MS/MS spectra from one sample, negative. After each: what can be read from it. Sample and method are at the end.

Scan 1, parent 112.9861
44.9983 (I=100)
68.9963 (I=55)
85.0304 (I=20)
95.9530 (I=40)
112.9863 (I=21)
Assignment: The ion is C2F3O2-. Some main peaks are unassigned, so the spectrum may be mixed. RT = 4.2 min CE 30.

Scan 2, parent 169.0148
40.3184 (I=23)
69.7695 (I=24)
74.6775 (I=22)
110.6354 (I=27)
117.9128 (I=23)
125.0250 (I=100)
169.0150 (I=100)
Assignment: The ion is C7H5O5-. A better scan would help confirm this. RT = 4.2 min CE 30.

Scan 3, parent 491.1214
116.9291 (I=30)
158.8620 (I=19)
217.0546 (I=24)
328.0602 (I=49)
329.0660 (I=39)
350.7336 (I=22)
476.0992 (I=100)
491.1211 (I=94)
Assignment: Ion formula probably C23H23O12-. A better scan would help confirm this. Confidence 0.73. RT = 4.2 min CE 30.
Structure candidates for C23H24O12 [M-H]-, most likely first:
0.09 COc1c(OC2OC(CO)C(O)C(O)C2O)cc2c(c1O)C(=O)c1c(cc(C)c(O)c1OC)C2=O
0.04 COc1cc(-c2cc(=O)c3c(O)cc(OC4(CO)OCC(O)C(O)C4O)cc3o2)cc(OC)c1O
0.03 COc1oc2cc(OC3OC(CO)C(O)C(O)C3O)c(OC)c(O)c2c(=O)c1-c1ccc(O)cc1
0.84 not listed
Assigned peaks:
m/z 328.0602 C17H12O7-•
m/z 476.0992 C22H20O12-•
m/z 491.1211 C23H23O12- precursor

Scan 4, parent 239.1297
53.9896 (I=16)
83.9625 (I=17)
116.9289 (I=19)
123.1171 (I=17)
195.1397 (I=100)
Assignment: Likely formula C13H20O4 ([M-H]-, ion C13H19O4-). Confidence 0.72. RT = 4.2 min CE 30.
Assigned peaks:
m/z 195.1397 C12H19O2- loss of CO2

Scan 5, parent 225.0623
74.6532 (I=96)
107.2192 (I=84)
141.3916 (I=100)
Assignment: The ion is C7H13O8-. A better scan would help confirm this. Some main peaks are unassigned, so the spectrum may be mixed. RT = 4.2 min CE 30.

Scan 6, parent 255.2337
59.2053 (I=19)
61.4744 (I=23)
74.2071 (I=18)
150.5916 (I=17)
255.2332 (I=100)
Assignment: Ion formula probably C16H31O2-. A better scan would help confirm this. The spectrum may be mixed. RT = 4.2 min CE 30.

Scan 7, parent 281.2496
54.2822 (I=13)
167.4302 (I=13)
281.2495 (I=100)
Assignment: The ion is C18H33O2-. A better scan would help confirm this. RT = 4.2 min CE 30.

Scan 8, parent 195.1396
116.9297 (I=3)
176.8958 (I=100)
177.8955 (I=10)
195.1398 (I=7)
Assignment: The ion is C12H19O2-. Possibly formed in the source. The spectrum may be mixed. RT = 4.2 min CE 30.

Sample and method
Instrument: Thermo Orbitrap Exploris 120
Strain: isolate BR2
Material: sterilized milk culture
Method: negative ion mode
Treatment: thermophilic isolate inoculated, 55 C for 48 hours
Group: thermophile
This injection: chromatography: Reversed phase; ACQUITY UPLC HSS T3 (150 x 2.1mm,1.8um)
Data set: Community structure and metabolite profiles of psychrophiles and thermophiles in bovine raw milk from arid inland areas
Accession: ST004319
